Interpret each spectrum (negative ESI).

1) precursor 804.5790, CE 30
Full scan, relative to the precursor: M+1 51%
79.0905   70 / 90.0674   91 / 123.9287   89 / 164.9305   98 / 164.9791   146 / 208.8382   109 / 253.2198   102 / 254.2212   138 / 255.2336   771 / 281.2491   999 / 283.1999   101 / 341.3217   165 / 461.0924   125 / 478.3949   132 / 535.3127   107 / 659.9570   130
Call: Likely the lipid PC 34:1 (C42H82NO8P, [M+HCOO]-). This scan alone may not settle the call. RT 562 s.
Peak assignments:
- 255.2336 = C16H31O2-
- 281.2491 = C18H33O2-
- 341.3217 = C25H41-

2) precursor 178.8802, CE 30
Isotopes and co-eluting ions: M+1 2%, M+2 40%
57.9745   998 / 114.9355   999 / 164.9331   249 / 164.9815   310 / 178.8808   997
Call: Reads as inorganic or metal-containing ion. This scan alone may not settle the call. RT 562 s.

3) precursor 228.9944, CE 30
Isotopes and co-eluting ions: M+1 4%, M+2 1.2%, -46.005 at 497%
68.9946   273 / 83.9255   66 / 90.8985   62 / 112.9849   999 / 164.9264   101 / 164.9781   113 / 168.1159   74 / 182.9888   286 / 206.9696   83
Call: Ion formula C4H3F6O4-; adduct and structure open. This ion alone may not settle the call. RT 563 s.

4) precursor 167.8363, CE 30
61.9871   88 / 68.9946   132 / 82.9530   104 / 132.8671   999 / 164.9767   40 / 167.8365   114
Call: Reads as inorganic or metal-containing ion. RT 563 s.

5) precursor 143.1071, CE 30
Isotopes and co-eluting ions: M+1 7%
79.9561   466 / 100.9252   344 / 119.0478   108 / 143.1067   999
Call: Reads as inorganic or metal-containing ion. This scan alone may not settle the call. RT 563 s.

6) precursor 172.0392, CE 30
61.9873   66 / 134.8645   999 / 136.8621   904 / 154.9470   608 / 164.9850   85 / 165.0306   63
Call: Reads as inorganic or metal-containing ion. The spectrum may be mixed. RT 564 s.

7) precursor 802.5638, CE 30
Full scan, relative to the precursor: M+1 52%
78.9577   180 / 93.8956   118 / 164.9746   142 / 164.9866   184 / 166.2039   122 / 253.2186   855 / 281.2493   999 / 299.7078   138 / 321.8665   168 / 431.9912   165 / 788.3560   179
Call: Ion formula C43H81NO10P-; adduct and structure open. This scan alone may not settle the call. RT 565 s.
Peak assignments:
- 253.2186 = C16H29O2-
- 281.2493 = C18H33O2-

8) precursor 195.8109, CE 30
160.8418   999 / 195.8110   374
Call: Reads as inorganic or metal-containing ion. This scan alone may not settle the call. RT 566 s.

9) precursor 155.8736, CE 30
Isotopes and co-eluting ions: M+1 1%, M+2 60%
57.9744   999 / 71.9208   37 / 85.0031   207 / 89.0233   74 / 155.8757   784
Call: Reads as inorganic or metal-containing ion. RT 566 s.

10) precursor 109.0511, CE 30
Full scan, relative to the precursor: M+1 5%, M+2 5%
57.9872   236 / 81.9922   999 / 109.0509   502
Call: Ion formula probably C3H9O4-. This scan alone may not settle the call. Much of the strong signal is not assigned to this ion. RT 566 s.

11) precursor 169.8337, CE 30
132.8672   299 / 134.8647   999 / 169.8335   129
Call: Reads as inorganic or metal-containing ion. This scan alone may not settle the call. RT 567 s.

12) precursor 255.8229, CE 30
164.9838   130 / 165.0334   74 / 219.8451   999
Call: Reads as inorganic or metal-containing ion. This scan alone may not settle the call. RT 567 s.

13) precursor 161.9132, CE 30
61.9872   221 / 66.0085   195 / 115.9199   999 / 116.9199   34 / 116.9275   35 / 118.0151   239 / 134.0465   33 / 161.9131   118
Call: Reads as inorganic or metal-containing ion. RT 568 s.

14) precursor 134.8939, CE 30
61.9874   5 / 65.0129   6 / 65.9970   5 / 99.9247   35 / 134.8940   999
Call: Reads as inorganic or metal-containing ion. RT 568 s.

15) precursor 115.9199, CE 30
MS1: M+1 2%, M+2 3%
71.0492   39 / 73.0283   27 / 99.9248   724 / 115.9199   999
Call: Reads as inorganic or metal-containing ion. This scan alone may not settle the call. RT 568 s.

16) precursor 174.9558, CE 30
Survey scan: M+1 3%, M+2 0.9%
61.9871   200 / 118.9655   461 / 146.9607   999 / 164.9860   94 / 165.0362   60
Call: Reads as inorganic or metal-containing ion. RT 569 s.

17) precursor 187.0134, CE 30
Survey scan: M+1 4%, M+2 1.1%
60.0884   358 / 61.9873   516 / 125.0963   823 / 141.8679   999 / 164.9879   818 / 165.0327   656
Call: Reads as inorganic or metal-containing ion. This scan alone may not settle the call. RT 569 s.

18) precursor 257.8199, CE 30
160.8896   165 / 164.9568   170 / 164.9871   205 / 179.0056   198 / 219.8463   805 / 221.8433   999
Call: Reads as inorganic or metal-containing ion. This scan alone may not settle the call. RT 569 s.

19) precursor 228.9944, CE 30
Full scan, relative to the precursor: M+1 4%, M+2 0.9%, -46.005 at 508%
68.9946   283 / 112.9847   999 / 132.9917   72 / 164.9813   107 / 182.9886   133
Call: Ion formula C4H3F6O4-; adduct and structure open. This ion alone may not settle the call. RT 570 s.

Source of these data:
Organism: Homo sapiens
Instrument: Thermo Q Exactive Orbitrap
Preparation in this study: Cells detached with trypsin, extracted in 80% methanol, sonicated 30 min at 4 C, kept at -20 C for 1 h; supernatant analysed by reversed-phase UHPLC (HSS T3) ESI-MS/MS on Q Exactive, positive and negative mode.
Time: 24 h
Strain: T24 bladder cancer cell line
Material: cultured cells
Method: negative mode, reversed phase
Sample: treatment: Hypoxia plus glucose restriction
Study: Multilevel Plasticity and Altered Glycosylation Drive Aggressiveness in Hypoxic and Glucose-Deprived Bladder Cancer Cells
